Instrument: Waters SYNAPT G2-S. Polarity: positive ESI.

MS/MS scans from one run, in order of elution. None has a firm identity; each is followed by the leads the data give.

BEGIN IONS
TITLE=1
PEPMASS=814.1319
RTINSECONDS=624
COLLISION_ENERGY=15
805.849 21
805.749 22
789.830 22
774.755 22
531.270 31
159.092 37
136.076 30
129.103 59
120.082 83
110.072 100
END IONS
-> No confident match or formula. The spectrum may be mixed.

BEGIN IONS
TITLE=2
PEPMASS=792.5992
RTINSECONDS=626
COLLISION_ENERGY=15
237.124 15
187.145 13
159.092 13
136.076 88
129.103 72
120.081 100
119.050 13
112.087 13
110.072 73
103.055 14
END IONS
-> No confident match or formula. The spectrum may be mixed.

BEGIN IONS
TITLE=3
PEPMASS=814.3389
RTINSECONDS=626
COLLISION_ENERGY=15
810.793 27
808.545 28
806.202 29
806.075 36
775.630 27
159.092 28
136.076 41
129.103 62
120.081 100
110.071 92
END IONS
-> Not annotated. The spectrum may be mixed.

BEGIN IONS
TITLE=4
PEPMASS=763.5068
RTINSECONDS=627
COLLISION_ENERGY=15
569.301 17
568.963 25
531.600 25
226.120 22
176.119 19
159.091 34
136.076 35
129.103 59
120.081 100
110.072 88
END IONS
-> Not annotated. The spectrum may be mixed.

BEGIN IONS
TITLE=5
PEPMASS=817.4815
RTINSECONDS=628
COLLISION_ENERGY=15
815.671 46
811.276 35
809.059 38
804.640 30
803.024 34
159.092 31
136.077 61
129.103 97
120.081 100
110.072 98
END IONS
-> Not annotated. The spectrum may be mixed.

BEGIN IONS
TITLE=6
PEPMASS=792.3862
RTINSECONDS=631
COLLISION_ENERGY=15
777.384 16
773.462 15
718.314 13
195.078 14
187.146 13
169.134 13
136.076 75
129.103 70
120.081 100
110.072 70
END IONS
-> Reads as multiply charged ion. This ion alone may not settle the call. Confidence 0.90. The spectrum may be mixed.

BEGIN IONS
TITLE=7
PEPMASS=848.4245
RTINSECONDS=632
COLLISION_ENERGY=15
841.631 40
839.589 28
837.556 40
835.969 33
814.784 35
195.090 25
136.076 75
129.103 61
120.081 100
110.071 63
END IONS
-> Not annotated. The spectrum may be mixed.

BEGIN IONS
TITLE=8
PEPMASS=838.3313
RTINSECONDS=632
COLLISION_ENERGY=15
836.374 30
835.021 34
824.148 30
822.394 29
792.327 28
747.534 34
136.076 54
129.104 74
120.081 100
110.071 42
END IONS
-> Not annotated. The spectrum may be mixed.

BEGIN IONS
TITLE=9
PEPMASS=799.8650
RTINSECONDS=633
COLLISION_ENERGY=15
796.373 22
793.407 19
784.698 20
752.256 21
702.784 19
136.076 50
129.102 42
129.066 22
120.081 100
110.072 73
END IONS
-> No annotation. The spectrum may be mixed.

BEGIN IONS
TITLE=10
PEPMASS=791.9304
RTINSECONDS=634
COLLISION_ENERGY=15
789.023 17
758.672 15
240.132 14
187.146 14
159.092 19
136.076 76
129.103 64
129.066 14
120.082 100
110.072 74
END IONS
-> Reads as multiply charged ion. This ion alone may not settle the call. Confidence 0.90. The spectrum may be mixed.

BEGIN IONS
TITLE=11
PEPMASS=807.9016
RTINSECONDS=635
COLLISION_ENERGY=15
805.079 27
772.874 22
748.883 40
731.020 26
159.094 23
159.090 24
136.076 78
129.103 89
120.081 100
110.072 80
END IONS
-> Not annotated. The spectrum may be mixed.

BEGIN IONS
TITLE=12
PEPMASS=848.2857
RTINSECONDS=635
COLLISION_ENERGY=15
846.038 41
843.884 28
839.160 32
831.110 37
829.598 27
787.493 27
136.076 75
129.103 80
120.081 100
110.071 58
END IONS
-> Unassigned. The spectrum may be mixed.

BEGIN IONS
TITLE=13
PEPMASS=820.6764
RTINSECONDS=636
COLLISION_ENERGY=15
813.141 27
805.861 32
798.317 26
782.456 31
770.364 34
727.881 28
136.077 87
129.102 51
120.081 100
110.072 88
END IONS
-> Not annotated. The spectrum may be mixed.

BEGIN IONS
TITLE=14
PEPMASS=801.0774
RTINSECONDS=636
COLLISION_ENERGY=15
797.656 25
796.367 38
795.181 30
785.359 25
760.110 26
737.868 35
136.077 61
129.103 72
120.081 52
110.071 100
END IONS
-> Unassigned. The spectrum may be mixed.

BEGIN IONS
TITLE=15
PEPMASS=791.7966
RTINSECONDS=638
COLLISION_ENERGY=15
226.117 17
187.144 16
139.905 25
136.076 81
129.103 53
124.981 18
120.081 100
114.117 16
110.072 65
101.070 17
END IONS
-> Unknown. The spectrum may be mixed.

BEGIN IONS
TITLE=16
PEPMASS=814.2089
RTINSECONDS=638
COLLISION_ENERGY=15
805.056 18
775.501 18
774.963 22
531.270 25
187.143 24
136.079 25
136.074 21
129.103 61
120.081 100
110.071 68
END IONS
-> Reads as multiply charged ion. This ion alone may not settle the call. Confidence 0.90. The spectrum may be mixed.

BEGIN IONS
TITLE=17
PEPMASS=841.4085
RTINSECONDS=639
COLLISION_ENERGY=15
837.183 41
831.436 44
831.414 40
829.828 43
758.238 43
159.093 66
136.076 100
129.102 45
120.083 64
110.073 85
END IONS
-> Unknown. The spectrum may be mixed.

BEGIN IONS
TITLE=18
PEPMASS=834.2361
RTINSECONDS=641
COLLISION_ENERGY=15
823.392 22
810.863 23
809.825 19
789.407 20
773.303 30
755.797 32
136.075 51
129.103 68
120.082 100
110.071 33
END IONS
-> Reads as siloxane background ion. This scan alone may not settle the call. Confidence 0.93. The spectrum may be mixed.

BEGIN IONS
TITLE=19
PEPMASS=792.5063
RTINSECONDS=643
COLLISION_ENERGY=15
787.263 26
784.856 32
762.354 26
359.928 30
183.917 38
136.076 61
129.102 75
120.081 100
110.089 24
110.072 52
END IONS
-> Unassigned. The spectrum may be mixed.

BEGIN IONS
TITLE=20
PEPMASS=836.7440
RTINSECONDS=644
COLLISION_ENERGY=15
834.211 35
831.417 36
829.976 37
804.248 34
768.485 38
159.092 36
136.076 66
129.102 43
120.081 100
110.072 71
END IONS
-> No annotation. The spectrum may be mixed.

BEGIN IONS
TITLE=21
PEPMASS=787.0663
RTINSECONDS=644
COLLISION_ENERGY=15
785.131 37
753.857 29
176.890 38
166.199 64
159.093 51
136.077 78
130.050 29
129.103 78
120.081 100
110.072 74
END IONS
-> Unknown. The spectrum may be mixed.

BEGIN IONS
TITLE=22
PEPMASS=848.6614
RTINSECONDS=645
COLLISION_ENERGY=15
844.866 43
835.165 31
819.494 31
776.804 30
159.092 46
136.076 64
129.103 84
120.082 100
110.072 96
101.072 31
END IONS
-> Unknown. The spectrum may be mixed.

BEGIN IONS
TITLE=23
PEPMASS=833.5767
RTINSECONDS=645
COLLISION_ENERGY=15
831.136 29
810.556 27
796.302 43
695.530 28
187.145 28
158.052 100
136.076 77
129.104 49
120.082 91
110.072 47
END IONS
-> Unassigned. The spectrum may be mixed.

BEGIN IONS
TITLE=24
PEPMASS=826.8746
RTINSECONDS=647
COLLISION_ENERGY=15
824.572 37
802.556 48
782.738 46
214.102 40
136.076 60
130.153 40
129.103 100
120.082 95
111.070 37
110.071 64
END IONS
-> Not annotated. The spectrum may be mixed.

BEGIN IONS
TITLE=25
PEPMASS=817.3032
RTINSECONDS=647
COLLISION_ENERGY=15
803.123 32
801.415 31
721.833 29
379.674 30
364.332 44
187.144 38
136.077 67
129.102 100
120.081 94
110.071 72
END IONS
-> Unknown. The spectrum may be mixed.

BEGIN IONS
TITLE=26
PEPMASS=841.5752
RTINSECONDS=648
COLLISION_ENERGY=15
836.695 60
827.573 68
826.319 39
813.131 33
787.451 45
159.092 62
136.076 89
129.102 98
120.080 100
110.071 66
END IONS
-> Not annotated. The spectrum may be mixed.

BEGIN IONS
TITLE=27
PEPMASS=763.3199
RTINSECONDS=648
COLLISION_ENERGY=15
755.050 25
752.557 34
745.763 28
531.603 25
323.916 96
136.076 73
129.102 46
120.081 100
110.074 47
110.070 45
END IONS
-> Unknown. The spectrum may be mixed.

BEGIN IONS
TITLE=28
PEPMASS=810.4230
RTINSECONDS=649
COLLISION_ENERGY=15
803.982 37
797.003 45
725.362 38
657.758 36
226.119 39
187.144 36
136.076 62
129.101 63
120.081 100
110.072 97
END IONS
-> No confident match or formula. The spectrum may be mixed.

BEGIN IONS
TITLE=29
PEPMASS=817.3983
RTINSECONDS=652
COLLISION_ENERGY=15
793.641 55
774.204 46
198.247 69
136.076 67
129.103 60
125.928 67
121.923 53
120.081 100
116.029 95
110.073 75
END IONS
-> No annotation. The spectrum may be mixed.

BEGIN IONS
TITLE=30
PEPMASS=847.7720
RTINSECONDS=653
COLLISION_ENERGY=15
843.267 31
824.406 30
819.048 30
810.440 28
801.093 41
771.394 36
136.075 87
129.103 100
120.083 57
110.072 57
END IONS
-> No annotation. The spectrum may be mixed.

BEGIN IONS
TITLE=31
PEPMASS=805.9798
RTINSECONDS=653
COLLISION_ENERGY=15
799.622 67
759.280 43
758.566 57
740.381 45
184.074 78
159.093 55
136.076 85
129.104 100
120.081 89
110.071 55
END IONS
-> Unknown. The spectrum may be mixed.

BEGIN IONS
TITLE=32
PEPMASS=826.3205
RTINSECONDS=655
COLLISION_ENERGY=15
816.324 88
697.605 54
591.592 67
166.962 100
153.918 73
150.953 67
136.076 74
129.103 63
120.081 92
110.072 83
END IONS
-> No confident match or formula. The spectrum may be mixed.

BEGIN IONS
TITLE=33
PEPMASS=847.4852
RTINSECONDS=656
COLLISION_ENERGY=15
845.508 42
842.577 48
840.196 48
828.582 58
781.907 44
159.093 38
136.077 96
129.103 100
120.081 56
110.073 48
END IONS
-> Not annotated. The spectrum may be mixed.

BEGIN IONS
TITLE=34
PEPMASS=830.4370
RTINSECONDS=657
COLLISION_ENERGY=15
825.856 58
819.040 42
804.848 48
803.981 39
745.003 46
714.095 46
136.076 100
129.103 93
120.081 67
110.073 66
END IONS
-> Not annotated. The spectrum may be mixed.
